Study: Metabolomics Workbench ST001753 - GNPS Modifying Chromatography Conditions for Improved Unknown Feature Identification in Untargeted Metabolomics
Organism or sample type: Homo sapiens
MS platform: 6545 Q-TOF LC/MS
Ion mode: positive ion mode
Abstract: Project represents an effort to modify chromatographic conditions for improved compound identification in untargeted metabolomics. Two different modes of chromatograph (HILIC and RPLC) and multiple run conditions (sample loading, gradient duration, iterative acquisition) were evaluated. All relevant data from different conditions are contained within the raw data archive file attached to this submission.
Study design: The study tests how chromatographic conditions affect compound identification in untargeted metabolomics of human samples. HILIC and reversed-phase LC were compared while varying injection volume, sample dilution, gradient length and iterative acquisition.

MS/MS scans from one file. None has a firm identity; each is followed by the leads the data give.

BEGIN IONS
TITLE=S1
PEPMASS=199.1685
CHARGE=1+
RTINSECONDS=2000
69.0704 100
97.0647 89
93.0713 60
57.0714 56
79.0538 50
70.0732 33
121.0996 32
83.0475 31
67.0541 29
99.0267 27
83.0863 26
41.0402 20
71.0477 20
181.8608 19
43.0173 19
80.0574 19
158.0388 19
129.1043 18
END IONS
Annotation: By mass alone: 97.0647 C6H9O+, 67.0541 C5H7+, 43.0173 C2H3O+.

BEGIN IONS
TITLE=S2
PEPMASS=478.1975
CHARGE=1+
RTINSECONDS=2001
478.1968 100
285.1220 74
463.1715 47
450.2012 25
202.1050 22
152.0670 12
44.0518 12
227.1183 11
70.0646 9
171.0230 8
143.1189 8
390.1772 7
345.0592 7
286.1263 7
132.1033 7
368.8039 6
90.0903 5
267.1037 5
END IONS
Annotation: Neutral losses: CO to 450.2012. By mass alone: 70.0646 C4H8N+.

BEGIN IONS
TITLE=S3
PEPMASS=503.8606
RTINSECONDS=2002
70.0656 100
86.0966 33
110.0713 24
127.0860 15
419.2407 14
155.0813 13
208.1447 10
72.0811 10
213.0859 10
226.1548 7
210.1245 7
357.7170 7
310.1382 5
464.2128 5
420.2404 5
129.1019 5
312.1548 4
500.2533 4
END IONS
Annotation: By mass alone: 155.0813 C7H11N2O2+, 127.0860 C6H11N2O+, 110.0713 C5H8N3+, 86.0966 C5H12N+, 72.0811 C4H10N+, 70.0656 C4H8N+.

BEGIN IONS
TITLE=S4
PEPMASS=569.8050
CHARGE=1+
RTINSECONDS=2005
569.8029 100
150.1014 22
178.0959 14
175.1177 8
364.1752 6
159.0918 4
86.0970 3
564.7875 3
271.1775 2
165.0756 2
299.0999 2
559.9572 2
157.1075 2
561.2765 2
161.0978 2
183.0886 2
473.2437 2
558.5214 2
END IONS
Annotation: By mass alone: 165.0756 C6H13O5+, 159.0918 C10H11N2+, 157.1075 C6H13N4O+.

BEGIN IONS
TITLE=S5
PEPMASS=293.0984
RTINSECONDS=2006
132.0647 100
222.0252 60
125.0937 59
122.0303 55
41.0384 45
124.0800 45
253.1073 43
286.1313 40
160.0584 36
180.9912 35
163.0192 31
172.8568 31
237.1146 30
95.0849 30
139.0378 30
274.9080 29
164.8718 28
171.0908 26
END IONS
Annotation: By mass alone: 171.0908 C11H11N2+, 132.0647 C5H10NO3+, 95.0849 C7H11+, 41.0384 C3H5+.

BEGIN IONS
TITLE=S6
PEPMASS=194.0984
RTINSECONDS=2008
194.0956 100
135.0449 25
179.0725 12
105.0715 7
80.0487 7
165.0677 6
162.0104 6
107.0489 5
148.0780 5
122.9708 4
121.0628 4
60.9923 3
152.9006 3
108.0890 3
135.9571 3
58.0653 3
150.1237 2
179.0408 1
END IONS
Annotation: By mass alone: 80.0487 C5H6N+, 58.0653 C3H8N+.

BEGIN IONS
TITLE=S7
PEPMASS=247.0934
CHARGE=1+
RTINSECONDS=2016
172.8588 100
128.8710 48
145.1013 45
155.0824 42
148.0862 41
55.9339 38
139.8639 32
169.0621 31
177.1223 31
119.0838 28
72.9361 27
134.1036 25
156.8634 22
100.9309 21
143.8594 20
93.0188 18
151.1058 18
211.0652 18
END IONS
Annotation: Ion formula probably C12H16NaO4+. Much of the strong signal is not assigned to this ion.

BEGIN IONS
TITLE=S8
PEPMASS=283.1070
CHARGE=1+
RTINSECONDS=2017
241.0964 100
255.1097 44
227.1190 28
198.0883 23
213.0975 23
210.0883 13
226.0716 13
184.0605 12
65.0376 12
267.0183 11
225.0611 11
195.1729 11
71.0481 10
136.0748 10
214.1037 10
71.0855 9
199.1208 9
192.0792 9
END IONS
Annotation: Ion formula probably C16H15N2O3+.

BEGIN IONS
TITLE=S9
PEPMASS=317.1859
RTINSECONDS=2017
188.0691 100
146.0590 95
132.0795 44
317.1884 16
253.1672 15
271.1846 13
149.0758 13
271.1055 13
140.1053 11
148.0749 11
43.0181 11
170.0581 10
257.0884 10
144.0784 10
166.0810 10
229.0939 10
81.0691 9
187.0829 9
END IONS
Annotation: C18H25N2O3+; most likely C18H24N2O3 as [M+H]+. No structure assigned.
Peak assignments: 317.1884: C18H25N2O3+ precursor; 253.1672: C14H23NO3+•; 148.0749: C9H10NO+; 146.0590: C9H8NO+; 132.0795: C9H10N+; 81.0691: C6H9+; 43.0181: C2H3O+

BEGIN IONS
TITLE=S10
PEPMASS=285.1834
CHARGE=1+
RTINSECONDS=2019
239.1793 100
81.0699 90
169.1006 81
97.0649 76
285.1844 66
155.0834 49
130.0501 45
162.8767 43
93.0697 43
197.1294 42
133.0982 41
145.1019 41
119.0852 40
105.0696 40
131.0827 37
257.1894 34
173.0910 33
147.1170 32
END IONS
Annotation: Candidate ion formulas, none certain: C19H25O2+ (50% of fragment height). Neutral losses: CO to 257.1894. By mass alone: 169.1006 C13H13+, 147.1170 C11H15+, 119.0852 C9H11+, 105.0696 C8H9+, 97.0649 C6H9O+, 93.0697 C7H9+, 81.0699 C6H9+.

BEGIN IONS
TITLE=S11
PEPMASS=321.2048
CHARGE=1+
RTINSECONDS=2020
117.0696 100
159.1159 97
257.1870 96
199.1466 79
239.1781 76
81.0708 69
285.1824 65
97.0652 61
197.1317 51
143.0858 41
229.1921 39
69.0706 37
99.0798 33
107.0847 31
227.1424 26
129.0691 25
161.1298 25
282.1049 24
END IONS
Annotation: Ion formula probably C19H29O4+.

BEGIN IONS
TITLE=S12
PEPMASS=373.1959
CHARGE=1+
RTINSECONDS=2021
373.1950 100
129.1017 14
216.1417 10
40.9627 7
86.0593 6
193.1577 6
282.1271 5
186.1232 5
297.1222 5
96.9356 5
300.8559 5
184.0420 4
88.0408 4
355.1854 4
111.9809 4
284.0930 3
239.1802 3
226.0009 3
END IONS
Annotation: Neutral losses: H2O to 355.1854. By mass alone: 129.1017 C6H13N2O+, 86.0593 C4H8NO+.

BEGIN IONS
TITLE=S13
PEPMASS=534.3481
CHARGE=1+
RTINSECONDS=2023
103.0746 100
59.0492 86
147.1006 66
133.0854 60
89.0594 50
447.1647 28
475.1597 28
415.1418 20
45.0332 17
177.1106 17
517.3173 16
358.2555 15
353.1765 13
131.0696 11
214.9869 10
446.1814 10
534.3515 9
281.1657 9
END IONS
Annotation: C23H52NO12+; most likely C23H48O12 as [M+NH4]+. No structure assigned. Likely class: Organooxygen compounds.
Peak assignments: 534.3515: C23H52NO12+ precursor; 147.1006: C7H15O3+; 133.0854: C6H13O3+; 131.0696: C6H11O3+; 103.0746: C5H11O2+; 89.0594: C4H9O2+; 59.0492: C3H7O+; 45.0332: C2H5O+
Candidates for C23H48O12 [M+NH4]+, with the chance of each: COCCOCCOCCOCCOCCOCCOCCOCCOCCOCCOCCO (0.43); COCCOCCOCC(COCCOCCO)(COCCOCCO)COCCOCCOC (0.04); something else (0.53)

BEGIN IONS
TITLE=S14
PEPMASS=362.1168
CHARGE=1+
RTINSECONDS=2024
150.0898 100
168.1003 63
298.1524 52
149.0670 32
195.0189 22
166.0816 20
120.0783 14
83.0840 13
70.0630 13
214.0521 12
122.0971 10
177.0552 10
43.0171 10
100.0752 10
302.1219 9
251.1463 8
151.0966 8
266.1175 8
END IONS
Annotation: By mass alone: 100.0752 C5H10NO+, 43.0171 C2H3O+.

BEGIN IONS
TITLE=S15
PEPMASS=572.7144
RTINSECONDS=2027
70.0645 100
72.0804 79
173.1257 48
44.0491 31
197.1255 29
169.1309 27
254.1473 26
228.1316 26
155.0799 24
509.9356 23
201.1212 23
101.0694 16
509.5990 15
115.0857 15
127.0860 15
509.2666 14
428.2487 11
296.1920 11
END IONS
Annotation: By mass alone: 127.0860 C6H11N2O+, 115.0857 C5H11N2O+, 72.0804 C4H10N+, 70.0645 C4H8N+, 44.0491 C2H6N+.
